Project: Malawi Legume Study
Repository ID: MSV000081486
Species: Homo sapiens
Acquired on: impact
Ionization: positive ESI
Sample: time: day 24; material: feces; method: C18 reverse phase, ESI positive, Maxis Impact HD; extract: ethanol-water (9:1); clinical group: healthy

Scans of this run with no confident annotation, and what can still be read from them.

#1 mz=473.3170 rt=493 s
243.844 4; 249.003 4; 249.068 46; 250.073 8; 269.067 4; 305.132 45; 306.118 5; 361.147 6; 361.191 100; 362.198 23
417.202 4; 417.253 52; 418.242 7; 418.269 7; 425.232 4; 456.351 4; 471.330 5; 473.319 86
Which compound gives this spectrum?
Ion C29H46O3P+, likely [M+H]+ of C29H45O3P; structure open. Estimated probability 0.90.
Chance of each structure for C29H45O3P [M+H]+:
  CC(C)(C)c1ccc(OP(C)(=O)Oc2ccc(C(C)(C)C)cc2C(C)(C)C)c(C(C)(C)C)c1 0.25
  bis(2,4-ditert-butylphenyl) methyl phosphite, COP(Oc1ccc(C(C)(C)C)cc1C(C)(C)C)Oc1ccc(C(C)(C)C)cc1C(C)(C)C 0.14
  Cc1cc(C(C)(C)C)c(OP(O)Oc2ccc(C(C)(C)C)cc2C(C)(C)C)c(C(C)(C)C)c1 0.11
  not listed 0.50

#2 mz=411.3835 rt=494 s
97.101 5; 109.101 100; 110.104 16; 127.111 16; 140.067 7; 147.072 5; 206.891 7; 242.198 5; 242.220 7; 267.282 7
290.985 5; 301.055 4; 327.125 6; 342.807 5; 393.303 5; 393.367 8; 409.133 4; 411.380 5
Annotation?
Ion C26H51O3+, likely [M+H]+ of C26H50O3; structure open. Estimated probability 0.75.

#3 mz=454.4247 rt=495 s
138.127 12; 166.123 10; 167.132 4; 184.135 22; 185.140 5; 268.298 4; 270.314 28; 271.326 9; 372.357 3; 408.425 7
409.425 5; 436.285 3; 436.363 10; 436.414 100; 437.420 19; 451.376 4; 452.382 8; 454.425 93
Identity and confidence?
[M+H]+ of C28H55NO3; a weak lead is 10-(octadecylamino)-10-oxodecanoic acid, CCCCCCCCCCCCCCCCCCNC(=O)CCCCCCCCC(=O)O or something close to it. Class: Fatty Acyls. Estimated probability 0.64.
Chance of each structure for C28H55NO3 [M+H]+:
  10-(octadecylamino)-10-oxodecanoic acid, CCCCCCCCCCCCCCCCCCNC(=O)CCCCCCCCC(=O)O 0.64
  not listed 0.36

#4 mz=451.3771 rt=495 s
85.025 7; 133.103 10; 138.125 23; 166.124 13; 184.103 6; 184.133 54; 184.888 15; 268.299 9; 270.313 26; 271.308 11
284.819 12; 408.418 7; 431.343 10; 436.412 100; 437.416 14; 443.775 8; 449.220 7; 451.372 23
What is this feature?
The ion is C26H52NaO4+. This ion alone may not settle the call. Much of the strong signal is not assigned to this ion.

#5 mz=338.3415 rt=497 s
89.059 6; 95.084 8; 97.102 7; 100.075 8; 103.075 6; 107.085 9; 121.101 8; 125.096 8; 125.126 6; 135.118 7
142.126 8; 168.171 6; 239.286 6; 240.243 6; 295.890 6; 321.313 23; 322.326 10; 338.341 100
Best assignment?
Best ion formula, uncertain: C22H44NO+.

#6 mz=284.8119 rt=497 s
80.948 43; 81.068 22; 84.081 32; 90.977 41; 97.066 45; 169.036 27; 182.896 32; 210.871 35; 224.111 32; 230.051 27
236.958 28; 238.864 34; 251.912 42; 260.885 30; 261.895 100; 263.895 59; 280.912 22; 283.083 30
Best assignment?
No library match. No formula scored well. Low-mass fragments fit 84.081 C5H10N+. Often a marker: 84.081 (lysine or pipecolate immonium); isomers are possible.

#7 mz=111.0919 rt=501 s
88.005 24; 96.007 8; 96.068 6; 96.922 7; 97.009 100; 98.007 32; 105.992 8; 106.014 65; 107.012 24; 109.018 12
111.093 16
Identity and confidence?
Best ion formula, uncertain: C6H11N2+. Much of the strong signal is not assigned to this ion.

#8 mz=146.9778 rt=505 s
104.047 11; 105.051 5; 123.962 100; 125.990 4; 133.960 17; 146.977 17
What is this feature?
Likely inorganic or metal-containing ion. Estimated probability 0.80.

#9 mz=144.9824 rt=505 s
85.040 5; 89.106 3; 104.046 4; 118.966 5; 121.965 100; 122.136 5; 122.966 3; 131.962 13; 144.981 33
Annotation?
Likely inorganic or metal-containing ion. Estimated probability 0.80.

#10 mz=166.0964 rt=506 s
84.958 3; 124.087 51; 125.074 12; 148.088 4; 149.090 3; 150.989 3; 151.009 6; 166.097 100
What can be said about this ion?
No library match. Tentative formulas, best first: C8H12N3O+ 0.63. Top candidate: [M+H]+ of C8H11N3O.

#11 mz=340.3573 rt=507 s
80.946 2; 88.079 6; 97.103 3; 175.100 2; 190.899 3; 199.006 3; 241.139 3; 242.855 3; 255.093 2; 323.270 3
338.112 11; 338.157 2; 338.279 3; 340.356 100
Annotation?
Best ion formula, uncertain: C22H46NO+. This scan alone may not settle the call.

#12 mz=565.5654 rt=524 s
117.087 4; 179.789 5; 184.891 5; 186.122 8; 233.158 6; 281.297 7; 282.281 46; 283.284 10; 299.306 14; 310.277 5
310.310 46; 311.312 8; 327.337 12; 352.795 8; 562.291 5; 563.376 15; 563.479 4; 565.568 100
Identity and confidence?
Best ion formula, uncertain: C36H73N2O2+. Estimated probability 0.58.
Chance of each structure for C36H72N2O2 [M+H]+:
  N-[2-(hexadecanoylamino)ethyl]octadecanamide, CCCCCCCCCCCCCCCCCC(=O)NCCNC(=O)CCCCCCCCCCCCCCC 0.33
  N-[4-(hexadecanoylamino)butyl]hexadecanamide, CCCCCCCCCCCCCCCC(=O)NCCCCNC(=O)CCCCCCCCCCCCCCC 0.07
  not listed 0.60

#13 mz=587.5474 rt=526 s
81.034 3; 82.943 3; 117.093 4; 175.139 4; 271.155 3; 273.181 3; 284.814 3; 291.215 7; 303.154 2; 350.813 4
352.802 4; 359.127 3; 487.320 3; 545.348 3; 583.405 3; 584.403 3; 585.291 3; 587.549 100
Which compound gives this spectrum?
Best ion formula, uncertain: C36H72N2NaO2+. This ion alone may not settle the call.

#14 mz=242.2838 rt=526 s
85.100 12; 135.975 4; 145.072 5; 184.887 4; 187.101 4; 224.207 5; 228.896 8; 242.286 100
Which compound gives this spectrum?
The ion is C16H36N+.

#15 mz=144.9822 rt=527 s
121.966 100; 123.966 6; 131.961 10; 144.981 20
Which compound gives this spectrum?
Likely inorganic or metal-containing ion. Estimated probability 0.80.

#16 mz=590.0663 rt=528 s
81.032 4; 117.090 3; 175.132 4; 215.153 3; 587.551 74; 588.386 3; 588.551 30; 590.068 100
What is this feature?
Likely inorganic or metal-containing ion. This scan alone may not settle the call. Estimated probability 0.78.

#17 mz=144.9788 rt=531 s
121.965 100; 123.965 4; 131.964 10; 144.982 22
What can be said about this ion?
Likely inorganic or metal-containing ion. Estimated probability 0.80.

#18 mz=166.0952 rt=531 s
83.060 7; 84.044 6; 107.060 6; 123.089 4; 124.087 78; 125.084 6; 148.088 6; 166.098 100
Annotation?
Ion C8H12N3O+, likely [M+H]+ of C8H11N3O; structure open. Estimated probability 0.88.
Chance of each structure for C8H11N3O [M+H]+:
  CC(=O)Nc1ccc(C)c(N)n1 (in silico) 0.08
  CC(=O)Nc1cc(C)cc(N)n1 (in silico) 0.04
  CC(=O)Nc1nc(N)ccc1C (in silico) 0.03
  not listed 0.85

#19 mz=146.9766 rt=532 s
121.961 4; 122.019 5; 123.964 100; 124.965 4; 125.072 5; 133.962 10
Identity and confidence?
Likely inorganic or metal-containing ion. Estimated probability 0.80.

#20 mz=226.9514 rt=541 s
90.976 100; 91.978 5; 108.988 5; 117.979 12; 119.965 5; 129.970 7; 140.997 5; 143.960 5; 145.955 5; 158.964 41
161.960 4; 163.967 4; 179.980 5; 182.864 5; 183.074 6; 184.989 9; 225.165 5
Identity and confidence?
Likely inorganic or metal-containing ion. Estimated probability 0.80.

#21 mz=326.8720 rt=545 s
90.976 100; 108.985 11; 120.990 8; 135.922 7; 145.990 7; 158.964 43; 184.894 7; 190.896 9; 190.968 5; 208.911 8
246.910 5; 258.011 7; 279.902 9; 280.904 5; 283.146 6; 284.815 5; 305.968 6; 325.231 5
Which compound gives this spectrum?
Likely inorganic or metal-containing ion. This scan alone may not settle the call. Estimated probability 0.69.

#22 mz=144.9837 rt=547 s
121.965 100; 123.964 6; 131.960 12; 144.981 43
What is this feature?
Best ion formula, uncertain: C5H2N2NaS+. This scan alone may not settle the call. Much of the strong signal is not assigned to this ion.

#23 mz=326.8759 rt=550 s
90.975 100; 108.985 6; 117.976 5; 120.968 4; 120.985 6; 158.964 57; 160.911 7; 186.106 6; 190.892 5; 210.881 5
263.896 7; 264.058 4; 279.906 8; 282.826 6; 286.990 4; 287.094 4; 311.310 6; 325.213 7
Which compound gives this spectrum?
Reads as salt cluster ion (C2H4O4Cl2F3Na3K+). This scan alone may not settle the call. Estimated probability 0.92.

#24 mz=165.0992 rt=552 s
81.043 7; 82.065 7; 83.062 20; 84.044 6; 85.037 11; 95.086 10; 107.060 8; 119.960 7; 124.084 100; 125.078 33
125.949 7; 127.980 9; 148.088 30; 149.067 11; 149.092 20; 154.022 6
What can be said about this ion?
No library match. No formula scored well. Low-mass fragments fit 107.060 C6H7N2+, 95.086 C7H11+, 84.044 C4H6NO+.

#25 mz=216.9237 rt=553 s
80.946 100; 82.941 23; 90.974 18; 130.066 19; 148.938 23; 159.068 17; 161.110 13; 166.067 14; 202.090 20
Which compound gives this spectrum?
Likely inorganic or metal-containing ion. This scan alone may not settle the call. Estimated probability 0.75.
